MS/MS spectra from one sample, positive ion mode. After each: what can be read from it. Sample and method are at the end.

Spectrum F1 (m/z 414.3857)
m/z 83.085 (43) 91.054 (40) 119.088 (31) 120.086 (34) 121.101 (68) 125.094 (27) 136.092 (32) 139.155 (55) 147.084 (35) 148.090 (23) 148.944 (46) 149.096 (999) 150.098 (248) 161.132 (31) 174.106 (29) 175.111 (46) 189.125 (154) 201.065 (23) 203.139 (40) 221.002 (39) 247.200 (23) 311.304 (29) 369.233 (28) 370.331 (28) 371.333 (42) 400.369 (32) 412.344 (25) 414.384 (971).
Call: Fragments with one fitting formula: 149.096 C10H13O+, 121.101 C9H13+. Formula: undetermined. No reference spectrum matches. Observed at 494 s.

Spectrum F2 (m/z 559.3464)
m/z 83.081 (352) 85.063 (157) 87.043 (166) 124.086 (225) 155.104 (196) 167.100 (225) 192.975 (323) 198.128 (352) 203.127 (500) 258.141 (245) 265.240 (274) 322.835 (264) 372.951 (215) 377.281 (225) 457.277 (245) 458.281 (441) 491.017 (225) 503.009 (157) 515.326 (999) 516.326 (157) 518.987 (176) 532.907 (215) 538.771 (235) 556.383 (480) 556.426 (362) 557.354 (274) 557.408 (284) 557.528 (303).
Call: Fragments with one fitting formula: 124.086 C6H10N3+, 87.043 C4H7O2+. Formula: undetermined. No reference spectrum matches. Observed at 616 s.

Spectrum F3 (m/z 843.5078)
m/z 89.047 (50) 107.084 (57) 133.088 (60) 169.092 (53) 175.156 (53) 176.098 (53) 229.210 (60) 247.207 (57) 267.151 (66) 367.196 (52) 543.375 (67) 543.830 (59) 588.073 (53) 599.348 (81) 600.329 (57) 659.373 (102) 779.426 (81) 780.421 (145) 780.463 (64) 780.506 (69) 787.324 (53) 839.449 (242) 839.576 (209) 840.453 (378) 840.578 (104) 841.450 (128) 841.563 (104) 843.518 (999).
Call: Formula: undetermined. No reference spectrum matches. Observed at 401 s.

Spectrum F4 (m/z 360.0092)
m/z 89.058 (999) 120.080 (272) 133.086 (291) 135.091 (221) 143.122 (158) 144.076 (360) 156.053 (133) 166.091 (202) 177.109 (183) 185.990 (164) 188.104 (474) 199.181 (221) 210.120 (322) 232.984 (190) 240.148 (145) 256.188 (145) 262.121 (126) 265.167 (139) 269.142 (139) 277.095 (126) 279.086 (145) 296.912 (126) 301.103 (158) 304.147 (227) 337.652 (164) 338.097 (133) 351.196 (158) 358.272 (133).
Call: Fragments with one fitting formula: 144.076 C5H10N3O2+, 135.091 C8H11N2+, 133.086 C6H13O3+. Commonly read as 133.086 (polyethylene glycol unit), though other structures fit. Formula: undetermined. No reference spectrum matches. Observed at 184 s.

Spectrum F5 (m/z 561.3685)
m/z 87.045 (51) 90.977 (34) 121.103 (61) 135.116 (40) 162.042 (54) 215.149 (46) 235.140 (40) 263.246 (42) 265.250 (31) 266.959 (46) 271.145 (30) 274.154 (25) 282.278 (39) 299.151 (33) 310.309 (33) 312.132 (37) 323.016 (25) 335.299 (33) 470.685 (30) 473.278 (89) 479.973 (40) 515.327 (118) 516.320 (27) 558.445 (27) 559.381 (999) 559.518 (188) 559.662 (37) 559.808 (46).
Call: Mass differences fit C2H6O to 515.327. Fragments with one fitting formula: 87.045 C4H7O2+. Formula: undetermined. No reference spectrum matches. Observed at 622 s.

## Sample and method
Organism or sample type: Homo sapiens
Acquired on: maXis impact HD
Sample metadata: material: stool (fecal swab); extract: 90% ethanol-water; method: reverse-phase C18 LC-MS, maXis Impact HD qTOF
Project: American Gut Phase 1 - Metabolomics
